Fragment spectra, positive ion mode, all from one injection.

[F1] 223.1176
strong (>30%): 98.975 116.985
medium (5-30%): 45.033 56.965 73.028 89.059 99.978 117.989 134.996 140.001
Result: Tentative composition C9H19O6+. Much of the strong signal is not assigned to this ion. tR 11.6 min. Energy setting: 35.

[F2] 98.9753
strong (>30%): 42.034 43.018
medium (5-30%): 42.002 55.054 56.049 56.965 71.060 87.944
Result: Precursor loses C2H2O to 56.965. No confident formula. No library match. tR 11.8 min. Energy setting: 35.

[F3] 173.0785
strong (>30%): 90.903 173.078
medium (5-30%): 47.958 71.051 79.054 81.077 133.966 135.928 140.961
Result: Tentative composition C6H14NaO4+. A better scan would help confirm this. Much of the strong signal is not assigned to this ion. tR 11.8 min. Energy setting: 35.

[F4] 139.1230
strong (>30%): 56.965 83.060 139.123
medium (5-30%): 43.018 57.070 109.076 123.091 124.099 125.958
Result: The ion is C8H15N2+. Estimated probability 1.00. tR 12.3 min. Energy setting: 35.
Annotated peaks: m/z 139.123 C8H15N2+ precursor; m/z 123.091 C7H11N2+ loss of CH4; m/z 109.076 C6H9N2+ loss of C2H6; m/z 83.060 C4H7N2+ loss of C4H8; m/z 57.070 C4H9+ loss of C4H6N2

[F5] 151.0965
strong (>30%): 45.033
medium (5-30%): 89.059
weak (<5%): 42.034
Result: Likely Triethylene glycol, OCCOCCOCCO (C6H14O4, [M+H]+). Likely class: Organooxygen compounds. Estimated probability 0.77. tR 12.3 min. Energy setting: 35.
Structure candidates for C6H14O4 [M+H]+, most likely first: Triethylene glycol, OCCOCCOCCO (0.77); other (0.23)
Annotated peaks: m/z 89.059 C4H9O2+ (piece *CCOCCO); m/z 45.033 C2H5O+

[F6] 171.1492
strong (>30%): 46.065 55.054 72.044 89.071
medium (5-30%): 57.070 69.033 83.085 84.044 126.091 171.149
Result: Tentatively 3-Cyclohexyl-1,1-dimethylurea, CN(C)C(=O)NC1CCCCC1 (C9H18N2O, [M+H]+). Likely class: Organic carbonic acids and derivatives. Estimated probability 0.68. tR 12.5 min. Energy setting: 35.
Structure candidates for C9H18N2O [M+H]+, most likely first: 3-Cyclohexyl-1,1-dimethylurea, CN(C)C(=O)NC1CCCCC1 (0.68); other (0.32)
Annotated peaks: m/z 171.149 C9H19N2O+ precursor; m/z 126.091 C7H12NO+ loss of C2H7N; m/z 89.071 C3H9N2O+ loss of C6H10; m/z 84.044 C4H6NO+ loss of C5H13N; m/z 83.085 C6H11+ loss of C3H8N2O; m/z 72.044 C3H6NO+ loss of C6H13N; m/z 69.033 C4H5O+; m/z 57.070 C4H9+; m/z 55.054 C4H7+; m/z 46.065 C2H8N+

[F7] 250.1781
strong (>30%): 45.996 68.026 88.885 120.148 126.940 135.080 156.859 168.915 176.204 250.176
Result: The ion is C13H25NNaO2+. Another ion of the same compound would help confirm this. Much of the strong signal is not assigned to this ion. tR 12.6 min. Energy setting: 35.

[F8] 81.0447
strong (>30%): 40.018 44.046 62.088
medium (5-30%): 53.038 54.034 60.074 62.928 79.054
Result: The ion is C4H5N2+. A better scan would help confirm this. Much of the strong signal is not assigned to this ion. tR 12.7 min. Energy setting: 35.

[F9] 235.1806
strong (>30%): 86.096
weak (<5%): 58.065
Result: Ion C14H23N2O+, likely [M+H]+ of C14H22N2O; structure open. Estimated probability 0.99. tR 12.9 min. Energy setting: 35.
Annotated peaks: m/z 86.096 C5H12N+; m/z 58.065 C3H8N+

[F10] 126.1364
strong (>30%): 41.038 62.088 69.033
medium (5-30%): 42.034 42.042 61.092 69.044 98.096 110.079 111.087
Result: No confident formula. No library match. tR 12.9 min. Energy setting: 35.

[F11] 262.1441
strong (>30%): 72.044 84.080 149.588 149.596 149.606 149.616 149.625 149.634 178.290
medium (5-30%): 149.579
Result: Tentative composition C15H20NO3+. Much of the strong signal is not assigned to this ion. tR 13.3 min. Energy setting: 35.

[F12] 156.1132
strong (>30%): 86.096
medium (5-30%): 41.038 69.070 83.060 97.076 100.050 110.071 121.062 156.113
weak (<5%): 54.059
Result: Ion C7H14N3O+, likely [M+H]+ of C7H13N3O; structure open. Estimated probability 0.89. tR 13.4 min. Energy setting: 35.
Structure candidates for C7H13N3O [M+H]+, most likely first: 2-amino-4-butan-2-yl-1,4-dihydroimidazol-5-one, CCC(C)C1N=C(N)NC1=O (0.11); other (0.89)
Annotated peaks: m/z 156.113 C7H14N3O+ precursor; m/z 110.071 C5H8N3+ loss of C2H6O; m/z 100.050 C3H6N3O+ loss of C4H8; m/z 97.076 C5H9N2+ loss of C2H5NO; m/z 86.096 C5H12N+ loss of C2H2N2O; m/z 83.060 C4H7N2+ loss of C3H7NO; m/z 69.070 C5H9+ loss of C2H5N3O; m/z 41.038 C3H5+

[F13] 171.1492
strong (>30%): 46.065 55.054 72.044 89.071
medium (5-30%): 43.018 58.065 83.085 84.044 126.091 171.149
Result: Tentatively 3-Cyclohexyl-1,1-dimethylurea, CN(C)C(=O)NC1CCCCC1 (C9H18N2O, [M+H]+). Likely class: Organic carbonic acids and derivatives. Estimated probability 0.68. tR 13.4 min. Energy setting: 35.
Structure candidates for C9H18N2O [M+H]+, most likely first: 3-Cyclohexyl-1,1-dimethylurea, CN(C)C(=O)NC1CCCCC1 (0.68); other (0.32)
Annotated peaks: m/z 171.149 C9H19N2O+ precursor; m/z 126.091 C7H12NO+ loss of C2H7N; m/z 89.071 C3H9N2O+ loss of C6H10; m/z 84.044 C4H6NO+ loss of C5H13N; m/z 83.085 C6H11+ loss of C3H8N2O; m/z 72.044 C3H6NO+ loss of C6H13N; m/z 58.065 C3H8N+; m/z 55.054 C4H7+; m/z 46.065 C2H8N+; m/z 43.018 C2H3O+

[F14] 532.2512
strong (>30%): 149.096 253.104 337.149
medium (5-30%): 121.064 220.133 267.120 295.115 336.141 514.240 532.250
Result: Precursor loses H2O to 514.240. Formula candidates: C26H39NNaO9+, score 0.76. If right, neutral C26H39NO9, [M+Na]+. Under C26H39NNaO9+: assigned ions: 514.240 C26H37NNaO8+, 337.149 C14H25O9+, 336.141 C15H23NNaO6+, 295.115 C13H20NaO6+, 267.120 C12H20NaO5+, 253.104 C11H18NaO5+, 220.133 C13H18NO2+, 149.096 C10H13O+, 121.064 C8H9O+. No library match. tR 13.4 min. Energy setting: 35.

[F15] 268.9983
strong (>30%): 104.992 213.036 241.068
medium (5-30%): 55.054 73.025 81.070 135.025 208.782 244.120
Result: Low-mass fragments fit 55.054 C4H7+. No confident formula. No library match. The spectrum may be mixed. tR 13.5 min. Energy setting: 35.

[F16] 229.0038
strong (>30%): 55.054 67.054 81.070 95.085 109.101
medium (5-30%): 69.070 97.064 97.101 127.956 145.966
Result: No confident formula. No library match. tR 13.5 min. Energy setting: 35.

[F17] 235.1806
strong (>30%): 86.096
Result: Ion C14H23N2O+, likely [M+H]+ of C14H22N2O; structure open. Estimated probability 0.99. tR 13.6 min. Energy setting: 35.
Annotated peaks: m/z 86.096 C5H12N+

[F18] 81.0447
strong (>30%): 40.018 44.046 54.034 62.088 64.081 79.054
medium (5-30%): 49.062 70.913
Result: The ion is C4H5N2+. Much of the strong signal is not assigned to this ion. tR 13.8 min. Energy setting: 35.

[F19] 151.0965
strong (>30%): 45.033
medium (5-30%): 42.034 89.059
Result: Likely Triethylene glycol, OCCOCCOCCO (C6H14O4, [M+H]+). Likely class: Organooxygen compounds. Estimated probability 0.77. tR 13.8 min. Energy setting: 35.
Structure candidates for C6H14O4 [M+H]+, most likely first: Triethylene glycol, OCCOCCOCCO (0.77); other (0.23)
Annotated peaks: m/z 89.059 C4H9O2+ (piece *CCOCCO); m/z 45.033 C2H5O+

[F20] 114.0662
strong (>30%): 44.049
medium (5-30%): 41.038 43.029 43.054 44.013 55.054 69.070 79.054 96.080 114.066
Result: Ion C4H8N3O+, likely [M+H]+ of C4H7N3O; structure open. A better scan would help confirm this. Estimated probability 0.92. The spectrum may be mixed. tR 13.9 min. Energy setting: 35.
Structure candidates for C4H7N3O [M+H]+, most likely first: Creatinine, CN1CC(=O)NC1=N (0.44); other (0.56)
Annotated peaks: m/z 114.066 C4H8N3O+ precursor; m/z 44.049 C2H6N+ loss of C2H2N2O; m/z 44.013 CH2NO+ loss of C3H6N2; m/z 43.054 C3H7+ loss of CHN3O; m/z 41.038 C3H5+ loss of CH3N3O

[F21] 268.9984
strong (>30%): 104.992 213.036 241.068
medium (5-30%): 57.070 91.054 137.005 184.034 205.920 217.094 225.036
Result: Low-mass fragments fit 57.070 C4H9+. No confident formula. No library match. The spectrum may be mixed. tR 13.9 min. Energy setting: 35.

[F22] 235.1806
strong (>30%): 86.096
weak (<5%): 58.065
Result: Ion C14H23N2O+, likely [M+H]+ of C14H22N2O; structure open. Estimated probability 0.99. tR 14.3 min. Energy setting: 35.
Annotated peaks: m/z 86.096 C5H12N+; m/z 58.065 C3H8N+

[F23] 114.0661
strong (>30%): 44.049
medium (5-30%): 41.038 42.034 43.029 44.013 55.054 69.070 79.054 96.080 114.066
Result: [M+H]+ of C4H7N3O; a weak lead is Creatinine, CN1CC(=O)NC1=N or something close to it. Estimated probability 0.66. The spectrum may be mixed. tR 14.9 min. Energy setting: 35.
Structure candidates for C4H7N3O [M+H]+, most likely first: Creatinine, CN1CC(=O)NC1=N (0.33); other (0.67)
Annotated peaks: m/z 114.066 C4H8N3O+ precursor; m/z 44.049 C2H6N+ loss of C2H2N2O; m/z 44.013 CH2NO+ loss of C3H6N2; m/z 42.034 C2H4N+ loss of C2H4N2O; m/z 41.038 C3H5+ loss of CH3N3O

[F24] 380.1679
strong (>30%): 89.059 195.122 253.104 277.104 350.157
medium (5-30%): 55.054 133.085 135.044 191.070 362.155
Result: Precursor loses H2O to 362.155, CH2O to 350.157. Formula candidates: C17H27NNaO7+, score 0.67; C12H31NO10P+, score 0.18. If right, neutral C17H27NO7, [M+Na]+. Under C17H27NNaO7+: peaks explained: 362.155 C17H25NNaO6+, 350.157 C16H25NNaO6+, 277.104 C13H18NaO5+, 253.104 C11H18NaO5+, 195.122 C8H19O5+, 191.070 C11H11O3+, 135.044 C8H7O2+, 133.085 C6H13O3+, 89.059 C4H9O2+, 55.054 C4H7+. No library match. tR 14.9 min. Energy setting: 35.

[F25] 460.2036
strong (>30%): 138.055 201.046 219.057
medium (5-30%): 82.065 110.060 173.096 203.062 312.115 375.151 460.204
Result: Low-mass fragments fit 138.055 C7H8NO2+, 110.060 C6H8NO+, 82.065 C5H8N+. No confident formula. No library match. tR 15.0 min. Energy setting: 35.

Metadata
Sample origin: Homo sapiens
Acquired on: Thermo Orbitrap Fusion Lumos Tribrid
Study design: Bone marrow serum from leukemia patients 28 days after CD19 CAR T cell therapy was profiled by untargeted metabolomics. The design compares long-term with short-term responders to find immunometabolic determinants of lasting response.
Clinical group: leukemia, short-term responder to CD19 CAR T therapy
Method: HILIC positive
Treatment: CD19 CAR T cell therapy
Time: day 28 after CAR T infusion
Material: bone marrow serum
Study: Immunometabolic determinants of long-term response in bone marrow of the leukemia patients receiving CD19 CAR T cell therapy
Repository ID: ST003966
